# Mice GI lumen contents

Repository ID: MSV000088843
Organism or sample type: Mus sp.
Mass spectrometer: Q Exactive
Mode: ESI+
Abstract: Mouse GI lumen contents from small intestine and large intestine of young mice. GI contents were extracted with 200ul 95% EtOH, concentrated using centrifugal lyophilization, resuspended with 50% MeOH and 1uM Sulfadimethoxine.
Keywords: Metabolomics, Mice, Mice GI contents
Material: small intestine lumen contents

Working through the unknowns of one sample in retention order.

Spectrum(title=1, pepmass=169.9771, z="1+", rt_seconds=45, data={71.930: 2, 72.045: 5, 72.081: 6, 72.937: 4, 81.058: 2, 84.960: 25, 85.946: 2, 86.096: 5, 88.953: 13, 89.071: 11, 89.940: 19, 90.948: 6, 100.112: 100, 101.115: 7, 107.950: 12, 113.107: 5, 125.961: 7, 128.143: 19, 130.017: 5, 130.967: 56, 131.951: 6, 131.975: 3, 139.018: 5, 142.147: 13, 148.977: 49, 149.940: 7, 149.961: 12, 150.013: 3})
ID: Probably not a sample metabolite as such: iron adduct ion, FeC4H6N2O2+. (p = 0.97)

Spectrum(title=2, pepmass=924.5703, z="1+", rt_seconds=404, data={57.070: (11, "C4H9+"), 67.055: (5, "C5H7+"), 71.086: (8, "C5H11+"), 79.054: (7, "C6H7+"), 81.070: (9, "C6H9+"), 86.096: (60, "C5H12N+"), 91.893: 5, 95.085: (7, "C7H11+"), 107.044: 5, 109.102: (5, "C8H13+"), 146.982: (100, "C2H5NaO4P+"), 168.106: 5, 179.101: 5, 287.697: 5, 785.491: (6, "C49H70O6P+ (C2H14NNaO4 lost)")})
ID: Ion formula probably C51H84NNaO10P+. Another ion of the same compound would help confirm this. (p = 0.61)

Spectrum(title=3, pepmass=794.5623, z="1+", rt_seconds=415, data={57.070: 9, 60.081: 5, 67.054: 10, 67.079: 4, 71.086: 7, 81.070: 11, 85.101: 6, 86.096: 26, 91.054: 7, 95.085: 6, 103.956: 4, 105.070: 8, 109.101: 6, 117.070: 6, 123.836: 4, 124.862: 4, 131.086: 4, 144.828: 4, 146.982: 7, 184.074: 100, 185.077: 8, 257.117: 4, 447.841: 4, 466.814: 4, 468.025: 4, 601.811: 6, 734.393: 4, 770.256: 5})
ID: Ion formula probably C45H79NO8P+. The selected precursor is its M+2 isotope peak. (p = 0.53)

Spectrum(title=4, pepmass=790.5335, z="1+", rt_seconds=417, data={57.070: (11, "C4H9+"), 67.055: (8, "C5H7+"), 71.086: (9, "C5H11+"), 79.054: (7, "C6H7+"), 81.070: (7, "C6H9+"), 85.101: (8, "C6H13+"), 86.096: (7, "C5H12N+"), 91.054: (8, "C7H7+"), 93.070: (8, "C7H9+"), 95.086: (14, "C7H11+"), 105.070: (7, "C8H9+"), 109.101: (6, "C8H13+"), 119.086: (8, "C9H11+"), 120.966: 100, 121.101: (5, "C9H13+"), 145.998: (6, "C2H6NNaO3P+"), 147.116: (4, "C11H15+"), 164.008: (93, "C2H8NNaO4P+"), 184.074: 39, 231.207: 4, 249.758: 4, 313.273: (6, "C19H37O3+"), 341.305: (7, "C21H41O3+"), 531.054: 4, 543.164: 5, 559.257: 5, 697.771: 5, 732.677: 6})
ID: Ion formula probably C43H78NNaO8P+. Likely class: Glycerophospholipids. (p = 0.58)

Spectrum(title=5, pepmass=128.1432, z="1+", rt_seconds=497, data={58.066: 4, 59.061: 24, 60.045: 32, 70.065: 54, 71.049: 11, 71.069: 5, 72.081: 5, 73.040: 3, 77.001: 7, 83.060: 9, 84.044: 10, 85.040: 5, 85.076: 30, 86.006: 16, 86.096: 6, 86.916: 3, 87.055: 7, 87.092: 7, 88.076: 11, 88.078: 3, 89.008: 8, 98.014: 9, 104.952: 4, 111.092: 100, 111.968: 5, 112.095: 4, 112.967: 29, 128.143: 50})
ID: Ion C8H18N+, likely [M+H]+ of C8H17N; structure open. Much of the strong signal is not assigned to this ion.
